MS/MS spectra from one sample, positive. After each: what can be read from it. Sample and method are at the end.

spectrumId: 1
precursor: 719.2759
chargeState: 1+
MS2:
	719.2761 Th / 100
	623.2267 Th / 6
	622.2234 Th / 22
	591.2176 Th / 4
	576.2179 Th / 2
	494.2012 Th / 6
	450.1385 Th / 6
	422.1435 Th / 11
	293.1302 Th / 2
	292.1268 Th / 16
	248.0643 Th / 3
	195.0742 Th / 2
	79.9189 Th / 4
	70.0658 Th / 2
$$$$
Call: C32H40N8NaO10+; most likely C32H40N8O10 as [M+Na]+. No structure assigned. Likely class: Polypeptides. This ion alone may not settle the call. (p = 0.88). RT = 9.8 min.
Peak assignments: m/z 70.0658 C4H8N+ | m/z 576.2179 C26H31N7NaO7+ | m/z 622.2234 C27H33N7NaO9+ (C5H7NO lost) | m/z 719.2761 C32H40N8NaO10+ (precursor)

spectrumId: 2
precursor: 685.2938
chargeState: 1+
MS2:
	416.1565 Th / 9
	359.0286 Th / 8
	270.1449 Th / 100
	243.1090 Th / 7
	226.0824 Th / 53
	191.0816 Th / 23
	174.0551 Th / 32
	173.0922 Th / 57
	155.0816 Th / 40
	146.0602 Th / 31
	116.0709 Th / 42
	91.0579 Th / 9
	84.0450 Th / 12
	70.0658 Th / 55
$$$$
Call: By mass alone: 173.0922 C7H13N2O3+, 116.0709 C5H10NO2+, 84.0450 C4H6NO+, 70.0658 C4H8N+. RT = 9.8 min

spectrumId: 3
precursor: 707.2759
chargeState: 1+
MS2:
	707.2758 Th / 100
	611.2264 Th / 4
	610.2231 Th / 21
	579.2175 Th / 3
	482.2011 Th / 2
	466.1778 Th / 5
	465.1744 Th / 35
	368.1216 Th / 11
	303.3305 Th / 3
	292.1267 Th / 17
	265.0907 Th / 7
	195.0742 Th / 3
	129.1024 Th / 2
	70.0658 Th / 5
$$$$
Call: By mass alone: 129.1024 C6H13N2O+, 70.0658 C4H8N+. RT = 9.9 min

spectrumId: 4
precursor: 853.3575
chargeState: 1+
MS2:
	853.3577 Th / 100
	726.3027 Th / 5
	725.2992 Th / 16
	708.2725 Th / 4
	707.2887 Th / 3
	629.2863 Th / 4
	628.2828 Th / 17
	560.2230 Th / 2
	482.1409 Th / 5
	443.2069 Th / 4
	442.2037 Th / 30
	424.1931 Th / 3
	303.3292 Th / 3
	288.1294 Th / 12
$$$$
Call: Not annotated. RT = 10.0 min

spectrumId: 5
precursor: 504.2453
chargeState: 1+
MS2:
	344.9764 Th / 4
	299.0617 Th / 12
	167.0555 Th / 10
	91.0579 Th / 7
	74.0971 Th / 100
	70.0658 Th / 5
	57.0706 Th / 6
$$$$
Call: By mass alone: 74.0971 C4H12N+, 57.0706 C4H9+. RT = 10.1 min

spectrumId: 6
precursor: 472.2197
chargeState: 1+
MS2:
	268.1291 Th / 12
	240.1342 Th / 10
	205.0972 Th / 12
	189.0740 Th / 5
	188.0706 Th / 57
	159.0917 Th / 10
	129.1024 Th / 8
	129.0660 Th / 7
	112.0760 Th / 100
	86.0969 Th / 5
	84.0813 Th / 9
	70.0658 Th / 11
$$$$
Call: By mass alone: 159.0917 C10H11N2+, 129.1024 C6H13N2O+, 129.0660 C5H9N2O2+, 112.0760 C6H10NO+, 84.0813 C5H10N+, 70.0658 C4H8N+. RT = 10.8 min

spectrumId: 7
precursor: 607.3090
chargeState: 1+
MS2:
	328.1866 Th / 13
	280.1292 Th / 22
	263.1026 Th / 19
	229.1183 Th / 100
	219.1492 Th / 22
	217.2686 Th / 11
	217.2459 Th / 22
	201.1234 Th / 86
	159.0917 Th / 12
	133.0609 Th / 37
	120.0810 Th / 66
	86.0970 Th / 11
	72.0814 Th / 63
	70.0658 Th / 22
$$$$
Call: C28H43N6O9+; most likely C28H42N6O9 as [M+H]+. No structure assigned. (p = 0.74). RT = 11.0 min.
Peak assignments: m/z 70.0658 C4H8N+ | m/z 72.0814 C4H10N+ | m/z 86.0970 C5H12N+ | m/z 120.0810 C8H10N+ | m/z 133.0609 C4H9N2O3+ | m/z 159.0917 C10H11N2+ | m/z 201.1234 C9H17N2O3+ | m/z 219.1492 C13H19N2O+ | m/z 229.1183 C10H17N2O4+ | m/z 263.1026 C13H15N2O4+ | m/z 280.1292 C13H18N3O4+

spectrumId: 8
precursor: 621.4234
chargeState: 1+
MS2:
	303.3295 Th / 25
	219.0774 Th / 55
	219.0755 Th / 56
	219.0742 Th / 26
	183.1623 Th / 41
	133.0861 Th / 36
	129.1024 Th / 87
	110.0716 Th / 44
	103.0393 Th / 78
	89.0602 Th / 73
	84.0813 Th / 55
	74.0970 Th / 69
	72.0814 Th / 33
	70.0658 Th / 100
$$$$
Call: By mass alone: 133.0861 C6H13O3+, 129.1024 C6H13N2O+, 110.0716 C5H8N3+, 103.0393 C4H7O3+, 89.0602 C4H9O2+, 84.0813 C5H10N+, 74.0970 C4H12N+, 72.0814 C4H10N+, 70.0658 C4H8N+. RT = 11.1 min

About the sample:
Source: Vipera
Instrument: Q Exactive HF
Preparation in this study: Venom samples analysed native or reduced with TCEP; top-down LC-MS/MS on Q Exactive HF.
Treatment: reduced with TCEP
Material: venom
Title: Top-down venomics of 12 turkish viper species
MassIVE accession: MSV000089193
